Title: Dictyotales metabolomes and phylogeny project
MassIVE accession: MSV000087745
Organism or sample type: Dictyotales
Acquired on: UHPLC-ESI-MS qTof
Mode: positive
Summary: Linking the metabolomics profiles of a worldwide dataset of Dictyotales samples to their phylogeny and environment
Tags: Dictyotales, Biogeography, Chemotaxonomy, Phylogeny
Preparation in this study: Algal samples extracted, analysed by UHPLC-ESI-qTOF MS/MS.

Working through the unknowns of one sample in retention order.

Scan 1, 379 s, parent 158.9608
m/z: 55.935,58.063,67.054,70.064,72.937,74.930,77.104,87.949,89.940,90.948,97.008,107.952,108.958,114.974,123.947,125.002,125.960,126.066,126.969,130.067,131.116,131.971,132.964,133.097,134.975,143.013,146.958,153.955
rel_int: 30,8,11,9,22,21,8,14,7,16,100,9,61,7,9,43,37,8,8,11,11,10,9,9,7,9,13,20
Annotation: Likely inorganic or metal-containing ion. Estimated probability 0.80.

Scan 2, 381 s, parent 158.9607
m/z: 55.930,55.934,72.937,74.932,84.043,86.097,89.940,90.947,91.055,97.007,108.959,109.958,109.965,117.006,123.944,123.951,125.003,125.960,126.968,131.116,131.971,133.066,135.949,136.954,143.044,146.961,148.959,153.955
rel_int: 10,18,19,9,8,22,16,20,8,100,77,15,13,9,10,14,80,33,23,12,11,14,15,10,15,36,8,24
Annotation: Likely inorganic or metal-containing ion. Estimated probability 0.80.

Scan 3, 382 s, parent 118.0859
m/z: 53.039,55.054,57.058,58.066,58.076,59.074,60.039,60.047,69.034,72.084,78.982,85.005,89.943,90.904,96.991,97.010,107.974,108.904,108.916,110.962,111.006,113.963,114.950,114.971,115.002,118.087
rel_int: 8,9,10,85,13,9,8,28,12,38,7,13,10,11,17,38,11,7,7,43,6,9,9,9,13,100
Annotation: Composition C5H12NO2+; not identified further.

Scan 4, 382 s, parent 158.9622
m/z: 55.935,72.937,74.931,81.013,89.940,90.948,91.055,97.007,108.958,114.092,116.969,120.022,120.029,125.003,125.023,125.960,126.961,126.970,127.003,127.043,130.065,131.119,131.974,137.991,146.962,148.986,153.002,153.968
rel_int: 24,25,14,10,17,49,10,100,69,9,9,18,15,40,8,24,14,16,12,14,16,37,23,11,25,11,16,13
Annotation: Likely inorganic or metal-containing ion. Estimated probability 0.80.

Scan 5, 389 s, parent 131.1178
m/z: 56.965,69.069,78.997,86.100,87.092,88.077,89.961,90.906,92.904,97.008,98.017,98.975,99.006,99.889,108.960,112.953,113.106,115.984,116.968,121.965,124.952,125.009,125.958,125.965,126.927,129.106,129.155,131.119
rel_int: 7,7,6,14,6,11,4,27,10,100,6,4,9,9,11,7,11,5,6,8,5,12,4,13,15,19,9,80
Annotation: Ion formula probably C6H15N2O+. Some main peaks are unassigned, so the spectrum may be mixed.

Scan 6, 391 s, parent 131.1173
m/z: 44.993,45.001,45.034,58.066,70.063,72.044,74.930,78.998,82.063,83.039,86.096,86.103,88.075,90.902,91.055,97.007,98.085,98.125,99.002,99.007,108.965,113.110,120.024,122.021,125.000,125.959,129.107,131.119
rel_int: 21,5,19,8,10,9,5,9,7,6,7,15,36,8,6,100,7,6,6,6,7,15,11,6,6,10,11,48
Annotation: Ion formula probably C6H15N2O+. Some main peaks are unassigned, so the spectrum may be mixed.

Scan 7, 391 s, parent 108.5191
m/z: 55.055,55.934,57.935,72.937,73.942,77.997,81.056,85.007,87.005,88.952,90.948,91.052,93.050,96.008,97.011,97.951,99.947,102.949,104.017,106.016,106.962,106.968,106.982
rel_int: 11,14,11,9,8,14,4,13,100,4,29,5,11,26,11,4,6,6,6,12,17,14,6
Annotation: Unassigned.

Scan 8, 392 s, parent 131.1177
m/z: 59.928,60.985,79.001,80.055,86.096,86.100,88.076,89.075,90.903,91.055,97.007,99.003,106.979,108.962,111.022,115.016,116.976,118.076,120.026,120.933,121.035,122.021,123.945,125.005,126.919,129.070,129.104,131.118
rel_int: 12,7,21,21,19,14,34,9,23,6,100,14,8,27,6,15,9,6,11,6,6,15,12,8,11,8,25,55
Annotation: Ion formula probably C6H15N2O+. Some main peaks are unassigned, so the spectrum may be mixed.

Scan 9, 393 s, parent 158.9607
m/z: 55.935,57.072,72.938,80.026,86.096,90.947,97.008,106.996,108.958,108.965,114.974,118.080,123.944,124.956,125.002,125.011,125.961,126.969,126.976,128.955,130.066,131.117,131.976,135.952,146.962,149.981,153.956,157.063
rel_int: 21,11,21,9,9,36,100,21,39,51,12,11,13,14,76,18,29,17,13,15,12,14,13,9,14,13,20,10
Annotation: Likely inorganic or metal-containing ion. Estimated probability 0.80.

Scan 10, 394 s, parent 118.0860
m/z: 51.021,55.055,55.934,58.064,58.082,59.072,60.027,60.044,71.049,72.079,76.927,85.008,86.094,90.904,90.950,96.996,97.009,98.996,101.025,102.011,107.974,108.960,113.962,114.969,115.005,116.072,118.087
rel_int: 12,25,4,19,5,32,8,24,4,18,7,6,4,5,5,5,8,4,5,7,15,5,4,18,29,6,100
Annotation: Composition C5H12NO2+; not identified further.

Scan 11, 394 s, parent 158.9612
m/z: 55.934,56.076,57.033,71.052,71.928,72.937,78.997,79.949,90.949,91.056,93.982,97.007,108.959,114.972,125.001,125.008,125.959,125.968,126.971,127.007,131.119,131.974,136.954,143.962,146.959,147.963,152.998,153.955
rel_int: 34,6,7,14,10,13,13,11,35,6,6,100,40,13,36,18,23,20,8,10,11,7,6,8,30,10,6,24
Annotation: Likely inorganic or metal-containing ion. Estimated probability 0.80.

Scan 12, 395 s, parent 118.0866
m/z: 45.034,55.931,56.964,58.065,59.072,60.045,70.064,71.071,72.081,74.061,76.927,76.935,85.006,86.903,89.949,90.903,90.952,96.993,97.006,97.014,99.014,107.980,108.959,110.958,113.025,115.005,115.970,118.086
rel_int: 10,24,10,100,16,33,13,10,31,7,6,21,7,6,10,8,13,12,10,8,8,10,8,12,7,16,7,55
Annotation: Ion formula probably C5H12NO2+. Estimated probability 0.85.
Fragment ions: 118.086 precursor; 72.081 C4H10N+ loss of CH2O2; 60.045 C2H6NO+ loss of C3H6O; 58.065 C3H8N+ loss of C2H4O2; 45.034 C2H5O+ loss of C3H7NO

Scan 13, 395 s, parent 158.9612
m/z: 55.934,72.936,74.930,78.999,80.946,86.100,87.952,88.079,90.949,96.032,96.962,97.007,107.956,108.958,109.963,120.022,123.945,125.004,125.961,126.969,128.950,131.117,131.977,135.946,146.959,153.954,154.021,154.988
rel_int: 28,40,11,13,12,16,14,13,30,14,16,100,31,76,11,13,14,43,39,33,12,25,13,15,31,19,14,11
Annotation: Likely inorganic or metal-containing ion. Estimated probability 0.80.

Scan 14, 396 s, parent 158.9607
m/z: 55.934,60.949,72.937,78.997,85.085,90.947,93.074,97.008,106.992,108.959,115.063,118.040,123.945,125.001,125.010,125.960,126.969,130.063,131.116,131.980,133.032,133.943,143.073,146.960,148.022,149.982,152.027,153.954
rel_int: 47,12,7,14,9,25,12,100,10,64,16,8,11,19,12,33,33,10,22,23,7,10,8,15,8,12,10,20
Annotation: Likely inorganic or metal-containing ion. This scan alone may not settle the call. Estimated probability 0.78.

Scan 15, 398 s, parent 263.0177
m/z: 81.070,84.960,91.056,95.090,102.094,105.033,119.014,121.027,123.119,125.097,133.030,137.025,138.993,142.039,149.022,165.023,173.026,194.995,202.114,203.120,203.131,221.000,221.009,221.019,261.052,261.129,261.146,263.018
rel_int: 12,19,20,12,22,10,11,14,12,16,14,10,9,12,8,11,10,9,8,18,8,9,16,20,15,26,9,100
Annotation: Not annotated.

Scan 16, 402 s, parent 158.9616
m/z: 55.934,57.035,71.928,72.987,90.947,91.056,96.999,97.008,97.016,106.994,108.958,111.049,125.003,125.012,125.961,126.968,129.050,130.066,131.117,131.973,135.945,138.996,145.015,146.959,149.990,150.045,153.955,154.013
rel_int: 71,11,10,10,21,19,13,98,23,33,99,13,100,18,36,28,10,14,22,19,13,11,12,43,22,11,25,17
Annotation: Likely inorganic or metal-containing ion. Estimated probability 0.80.

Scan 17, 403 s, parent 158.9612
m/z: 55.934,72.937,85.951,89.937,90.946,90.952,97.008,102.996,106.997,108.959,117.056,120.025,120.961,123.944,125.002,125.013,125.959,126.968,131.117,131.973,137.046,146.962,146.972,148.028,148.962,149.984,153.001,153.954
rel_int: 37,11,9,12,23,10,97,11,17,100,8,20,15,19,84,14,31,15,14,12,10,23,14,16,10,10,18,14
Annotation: Likely inorganic or metal-containing ion. Estimated probability 0.80.

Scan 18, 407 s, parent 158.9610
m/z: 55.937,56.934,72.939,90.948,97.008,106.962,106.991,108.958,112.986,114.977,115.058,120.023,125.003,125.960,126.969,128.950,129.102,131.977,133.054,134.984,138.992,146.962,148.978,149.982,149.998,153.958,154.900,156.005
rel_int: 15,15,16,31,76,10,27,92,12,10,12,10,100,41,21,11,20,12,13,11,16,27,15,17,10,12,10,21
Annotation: Likely inorganic or metal-containing ion. Estimated probability 0.80.

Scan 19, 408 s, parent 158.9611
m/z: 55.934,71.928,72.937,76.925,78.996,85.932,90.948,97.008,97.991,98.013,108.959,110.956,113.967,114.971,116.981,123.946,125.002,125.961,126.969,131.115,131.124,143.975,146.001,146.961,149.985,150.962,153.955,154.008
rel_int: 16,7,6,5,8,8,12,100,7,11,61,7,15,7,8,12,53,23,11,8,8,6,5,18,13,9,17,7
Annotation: Likely inorganic or metal-containing ion. Estimated probability 0.80.
